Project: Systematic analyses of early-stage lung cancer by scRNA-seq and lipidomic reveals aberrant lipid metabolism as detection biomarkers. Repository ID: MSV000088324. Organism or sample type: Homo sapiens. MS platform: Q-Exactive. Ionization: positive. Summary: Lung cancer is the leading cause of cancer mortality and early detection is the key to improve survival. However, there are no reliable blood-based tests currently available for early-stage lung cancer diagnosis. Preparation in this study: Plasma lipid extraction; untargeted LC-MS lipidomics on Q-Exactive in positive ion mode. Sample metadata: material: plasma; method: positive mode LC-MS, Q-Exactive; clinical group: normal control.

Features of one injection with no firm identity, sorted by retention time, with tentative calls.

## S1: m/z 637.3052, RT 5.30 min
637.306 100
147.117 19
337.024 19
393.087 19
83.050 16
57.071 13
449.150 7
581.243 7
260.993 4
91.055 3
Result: Tentative composition C33H51O8P2+. Confidence 0.51.
Fragment ions: 57.071: C4H9+; 83.050: C5H7O+; 91.055: C7H7+; 147.117: C11H15+; 260.993: C5H11O8P2+; 393.087: C15H23O8P2+; 449.150: C19H31O8P2+; 581.243: C29H43O8P2+ loss of C4H8; 637.306: precursor

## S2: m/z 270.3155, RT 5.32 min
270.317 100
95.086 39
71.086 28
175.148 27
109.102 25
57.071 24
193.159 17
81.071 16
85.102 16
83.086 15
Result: Composition C18H40N+; not identified further.

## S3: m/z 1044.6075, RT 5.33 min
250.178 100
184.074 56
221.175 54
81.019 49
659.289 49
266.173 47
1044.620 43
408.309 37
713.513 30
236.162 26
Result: No confident match or formula.

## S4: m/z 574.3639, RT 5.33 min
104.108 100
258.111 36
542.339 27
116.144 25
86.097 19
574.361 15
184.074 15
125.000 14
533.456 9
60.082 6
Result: Tentative composition C28H58KNO6P+. Confidence 0.68.
Fragment ions: 60.082: C3H10N+; 86.097: C5H12N+; 104.108: C5H14NO+; 116.144: C7H18N+; 542.339: C27H54KNO5P+ loss of CH4O; 574.361: precursor

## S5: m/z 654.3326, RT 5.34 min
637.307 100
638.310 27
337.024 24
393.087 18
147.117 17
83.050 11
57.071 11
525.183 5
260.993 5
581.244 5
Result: Tentatively CC(C)(C)c1ccc(OP2(=O)OCC3(CO2)COP(=O)(Oc2ccc(C(C)(C)C)cc2C(C)(C)C)OC3)c(C(C)(C)C)c1 (C33H50O8P2, [M+NH4]+). Confidence 0.63.
Chance of each structure for C33H50O8P2 [M+NH4]+: CC(C)(C)c1ccc(OP2(=O)OCC3(CO2)COP(=O)(Oc2ccc(C(C)(C)C)cc2C(C)(C)C)OC3)c(C(C)(C)C)c1 0.63; other 0.37
Fragment ions: 57.071: C4H9+; 83.050: C5H7O+; 147.117: C11H15+; 260.993: C5H11O8P2+; 393.087: C15H23O8P2+; 525.183: C25H35O8P2+; 581.244: C29H43O8P2+ loss of C4H11N; 637.307: C33H51O8P2+ loss of NH3

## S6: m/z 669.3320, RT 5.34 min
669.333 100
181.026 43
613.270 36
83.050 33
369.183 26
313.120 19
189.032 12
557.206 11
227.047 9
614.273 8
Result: Ion C34H55O9P2+, likely [M+H]+ of C34H54O9P2; structure open. Confidence 0.83.
Chance of each structure for C34H54O9P2 [M+H]+: COP(=O)(OCC1(CO)COP(=O)(Oc2ccc(C(C)(C)C)cc2C(C)(C)C)OC1)Oc1ccc(C(C)(C)C)cc1C(C)(C)C (in silico) 0.19; other 0.81
Fragment ions: 83.050: C5H7O+; 181.026: C5H10O5P+; 189.032: C7H10O4P+; 227.047: C10H12O4P+; 313.120: C15H22O5P+; 369.183: C19H30O5P+; 557.206: C26H39O9P2+; 613.270: C30H47O9P2+ loss of C4H8; 669.333: precursor

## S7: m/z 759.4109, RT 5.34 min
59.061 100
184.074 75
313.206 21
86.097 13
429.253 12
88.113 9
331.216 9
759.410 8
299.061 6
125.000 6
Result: Low-mass fragments fit 88.113 C5H14N+, 86.097 C5H12N+, 59.061 C2H7N2+.

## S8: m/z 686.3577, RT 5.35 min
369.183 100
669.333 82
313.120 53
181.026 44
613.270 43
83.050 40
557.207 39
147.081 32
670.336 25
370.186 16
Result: Ion C34H58NO9P2+, likely [M+NH4]+ of C34H54O9P2; structure open. Confidence 0.78.
Fragment ions: 83.050: C5H7O+; 147.081: C10H11O+; 181.026: C5H10O5P+; 313.120: C15H22O5P+; 369.183: C19H30O5P+; 557.207: C26H39O9P2+; 613.270: C30H47O9P2+ loss of C4H11N; 669.333: C34H55O9P2+ loss of NH3

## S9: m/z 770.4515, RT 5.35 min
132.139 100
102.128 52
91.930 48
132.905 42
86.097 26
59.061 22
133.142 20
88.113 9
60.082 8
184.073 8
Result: Low-mass fragments fit 132.139 C7H18NO+, 102.128 C6H16N+, 88.113 C5H14N+, 86.097 C5H12N+, 60.082 C3H10N+, 59.061 C2H7N2+.

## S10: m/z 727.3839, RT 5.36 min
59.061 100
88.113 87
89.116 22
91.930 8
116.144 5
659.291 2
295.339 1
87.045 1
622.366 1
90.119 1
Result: Tentative composition C36H61N2O9P2+. This ion alone may not settle the call. Confidence 0.76.
Fragment ions: 59.061: C2H7N2+; 88.113: C5H14N+; 116.144: C7H18N+

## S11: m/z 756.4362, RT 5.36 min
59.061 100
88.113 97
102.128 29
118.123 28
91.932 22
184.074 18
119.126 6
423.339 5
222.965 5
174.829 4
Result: Low-mass fragments fit 118.123 C6H16NO+, 102.128 C6H16N+, 88.113 C5H14N+, 59.061 C2H7N2+.

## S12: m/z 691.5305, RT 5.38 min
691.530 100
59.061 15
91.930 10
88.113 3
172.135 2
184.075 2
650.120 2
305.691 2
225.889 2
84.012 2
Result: Low-mass fragments fit 88.113 C5H14N+, 59.061 C2H7N2+.

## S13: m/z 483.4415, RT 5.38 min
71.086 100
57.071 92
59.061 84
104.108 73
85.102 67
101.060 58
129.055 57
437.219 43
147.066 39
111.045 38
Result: Ion C30H59O4+, likely [M+H]+ of C30H58O4; structure open. Likely class: Fatty Acyls. A better scan would help confirm this. Confidence 0.91.
Chance of each structure for C30H58O4 [M+H]+: bis(10-methylundecyl) hexanedioate, CC(C)CCCCCCCCCOC(=O)CCCCC(=O)OCCCCCCCCCC(C)C 0.15; didodecyl hexanedioate, CCCCCCCCCCCCOC(=O)CCCCC(=O)OCCCCCCCCCCCC 0.14; bis(2-ethyldecyl) hexanedioate, CCCCCCCCC(CC)COC(=O)CCCCC(=O)OCC(CC)CCCCCCCC 0.04; bis(2-butyloctyl) hexanedioate, CCCCCCC(CCCC)COC(=O)CCCCC(=O)OCC(CCCC)CCCCCC 0.04; other 0.63
Fragment ions: 57.071: C4H9+; 71.086: C5H11+; 85.102: C6H13+; 101.060: C5H9O2+; 111.045: C6H7O2+; 129.055: C6H9O3+; 147.066: C6H11O4+

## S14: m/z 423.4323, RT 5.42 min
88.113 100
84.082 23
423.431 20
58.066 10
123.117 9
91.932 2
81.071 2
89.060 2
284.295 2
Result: [M+H]+ of C27H54N2O; probably N-(2,2,6,6-tetramethylpiperidin-4-yl)octadecanamide, CCCCCCCCCCCCCCCCCC(=O)NC1CC(C)(C)NC(C)(C)C1 or a near isomer. Confidence 0.74.
Chance of each structure for C27H54N2O [M+H]+: N-(2,2,6,6-tetramethylpiperidin-4-yl)octadecanamide, CCCCCCCCCCCCCCCCCC(=O)NC1CC(C)(C)NC(C)(C)C1 0.74; other 0.26
Fragment ions: 58.066: C3H8N+; 84.082: C5H10N+; 88.113: C5H14N+; 123.117: C9H15+; 423.431: precursor

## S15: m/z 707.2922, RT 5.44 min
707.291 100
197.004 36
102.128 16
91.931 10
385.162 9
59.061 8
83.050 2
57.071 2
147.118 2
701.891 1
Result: Tentative composition C34H54KO9P2+. This ion alone may not settle the call.

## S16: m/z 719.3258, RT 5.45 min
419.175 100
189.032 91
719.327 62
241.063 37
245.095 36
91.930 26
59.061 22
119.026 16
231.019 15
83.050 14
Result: Low-mass fragments fit 59.061 C2H7N2+.

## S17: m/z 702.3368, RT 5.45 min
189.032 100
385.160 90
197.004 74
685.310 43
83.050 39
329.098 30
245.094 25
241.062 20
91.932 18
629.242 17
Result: Neutral losses: NH3 to 685.310. Formula candidates: C40H46F2N3O6+, score 0.75; C39H48N3O9+, score 0.09. If C40H46F2N3O6+: main product ions: 685.310 C40H43F2N2O6+, 83.050 C5H7O+.

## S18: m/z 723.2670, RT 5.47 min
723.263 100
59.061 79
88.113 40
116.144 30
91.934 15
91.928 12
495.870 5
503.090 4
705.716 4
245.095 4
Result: Low-mass fragments fit 116.144 C7H18N+, 88.113 C5H14N+, 59.061 C2H7N2+.

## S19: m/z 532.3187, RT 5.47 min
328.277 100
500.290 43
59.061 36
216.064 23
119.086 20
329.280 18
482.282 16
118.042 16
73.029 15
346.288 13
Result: Low-mass fragments fit 73.029 C3H5O2+, 59.061 C2H7N2+.

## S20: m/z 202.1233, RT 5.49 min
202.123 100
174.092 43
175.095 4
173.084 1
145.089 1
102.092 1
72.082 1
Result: Tentatively 6-ethoxy-2,4-dimethylquinoline, CCOc1ccc2nc(C)cc(C)c2c1 (C13H15NO, [M+H]+). Confidence 0.66.
Chance of each structure for C13H15NO [M+H]+: 6-ethoxy-2,4-dimethylquinoline, CCOc1ccc2nc(C)cc(C)c2c1 0.66; other 0.34
Fragment ions: 174.092: C11H12NO+ loss of C2H4; 202.123: precursor

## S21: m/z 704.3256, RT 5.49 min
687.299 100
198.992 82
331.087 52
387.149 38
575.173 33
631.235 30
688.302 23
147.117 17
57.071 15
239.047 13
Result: Neutral losses: NH3 to 687.299. Low-mass fragments fit 57.071 C4H9+.

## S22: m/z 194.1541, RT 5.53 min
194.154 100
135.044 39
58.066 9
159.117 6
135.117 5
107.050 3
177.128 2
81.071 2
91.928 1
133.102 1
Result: Ion C12H20NO+, likely [M+H]+ of C12H19NO; structure open.

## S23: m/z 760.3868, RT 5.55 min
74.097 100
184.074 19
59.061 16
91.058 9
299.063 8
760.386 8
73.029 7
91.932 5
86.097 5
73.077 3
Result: Low-mass fragments fit 74.097 C4H12N+, 73.029 C3H5O2+, 59.061 C2H7N2+.

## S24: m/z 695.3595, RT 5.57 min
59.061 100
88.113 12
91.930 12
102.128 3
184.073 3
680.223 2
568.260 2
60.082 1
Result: Tentative composition C35H57N2O8P2+. This ion alone may not settle the call. Confidence 0.65.
Fragment ions: 59.061: C2H7N2+; 88.113: C5H14N+

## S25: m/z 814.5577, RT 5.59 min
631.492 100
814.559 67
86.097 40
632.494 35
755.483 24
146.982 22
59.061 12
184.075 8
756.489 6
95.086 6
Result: Likely the lipid PC 34:1;O2 (C42H82NO10P, [M+Na]+). Confidence 0.79.
Fragment ions: 86.097: C5H12N+; 95.086: C7H11+; 146.982: C2H5NaO4P+; 755.483: C39H73NaO10P+ loss of C3H9N; 814.559: precursor

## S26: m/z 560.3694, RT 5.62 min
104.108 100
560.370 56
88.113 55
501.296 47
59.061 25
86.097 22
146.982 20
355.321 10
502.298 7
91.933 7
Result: A weak lead: LPC 19:0, C27H56NO7P, [M+Na]+. Confidence 0.59.
Fragment ions: 86.097: C5H12N+; 88.113: C5H14N+; 104.108: C5H14NO+; 146.982: C2H5NaO4P+; 355.321: C22H43O3+; 501.296: C24H47NaO7P+ loss of C3H9N; 560.370: precursor

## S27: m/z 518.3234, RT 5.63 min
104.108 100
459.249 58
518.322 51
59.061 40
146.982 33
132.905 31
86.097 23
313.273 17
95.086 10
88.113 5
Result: A weak lead: LPC 16:0, C24H50NO7P, [M+Na]+. Confidence 0.70.
Fragment ions: 86.097: C5H12N+; 88.113: C5H14N+; 95.086: C7H11+; 104.108: C5H14NO+; 146.982: C2H5NaO4P+; 313.273: C19H37O3+; 459.249: C21H41NaO7P+ loss of C3H9N; 518.322: precursor

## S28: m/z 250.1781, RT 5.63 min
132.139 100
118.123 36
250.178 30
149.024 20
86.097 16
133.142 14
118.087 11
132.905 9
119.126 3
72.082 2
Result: Ion C13H25NNaO2+, likely [M+Na]+ of C13H25NO2; structure open. This ion alone may not settle the call. Confidence 0.70.
Fragment ions: 86.097: C5H12N+; 118.087: C5H12NO2+; 118.123: C6H16NO+; 132.139: C7H18NO+; 250.178: precursor

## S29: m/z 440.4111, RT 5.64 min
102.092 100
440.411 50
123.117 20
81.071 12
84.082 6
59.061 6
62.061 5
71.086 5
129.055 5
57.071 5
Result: Formula candidates: C27H54NO3+, score 0.66. Top candidate: [M+H]+ of C27H53NO3. If C27H54NO3+: fragments: 129.055 C6H9O3+, 123.117 C9H15+, 102.092 C5H12NO+, 84.082 C5H10N+, 81.071 C6H9+, 71.086 C5H11+, 62.061 C2H8NO+, 57.071 C4H9+. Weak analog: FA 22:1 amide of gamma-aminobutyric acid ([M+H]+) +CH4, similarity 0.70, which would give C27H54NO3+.

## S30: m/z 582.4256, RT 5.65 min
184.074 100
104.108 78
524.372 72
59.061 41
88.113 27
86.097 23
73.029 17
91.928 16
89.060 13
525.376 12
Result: Low-mass fragments fit 104.108 C5H14NO+, 89.060 C4H9O2+, 88.113 C5H14N+, 86.097 C5H12N+, 73.029 C3H5O2+, 59.061 C2H7N2+. Commonly read as 104.108 (choline), though other structures fit.

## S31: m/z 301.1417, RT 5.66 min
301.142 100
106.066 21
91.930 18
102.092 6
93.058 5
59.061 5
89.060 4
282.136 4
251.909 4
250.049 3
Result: Low-mass fragments fit 106.066 C7H8N+, 89.060 C4H9O2+, 59.061 C2H7N2+. Commonly read as 89.060 (polyethylene glycol unit), though other structures fit.

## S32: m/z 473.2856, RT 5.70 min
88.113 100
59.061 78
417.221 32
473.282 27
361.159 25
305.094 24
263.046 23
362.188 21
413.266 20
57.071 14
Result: Neutral losses: C2H4O2 to 413.266. Low-mass fragments fit 88.113 C5H14N+, 59.061 C2H7N2+, 57.071 C4H9+.

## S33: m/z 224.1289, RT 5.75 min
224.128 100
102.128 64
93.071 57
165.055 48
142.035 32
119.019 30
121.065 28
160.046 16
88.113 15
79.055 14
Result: Composition C12H18NO3+; not identified further. Confidence 1.00.
Fragment ions: 79.055: C6H7+; 88.113: C5H14N+; 93.071: C7H9+; 121.065: C8H9O+; 165.055: C9H9O3+ loss of C3H9N; 224.128: precursor

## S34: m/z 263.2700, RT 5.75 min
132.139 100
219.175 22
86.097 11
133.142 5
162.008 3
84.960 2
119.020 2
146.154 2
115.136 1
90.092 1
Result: Tentative composition C14H35N2O2+. Confidence 0.78.
Fragment ions: 86.097: C5H12N+; 132.139: C7H18NO+
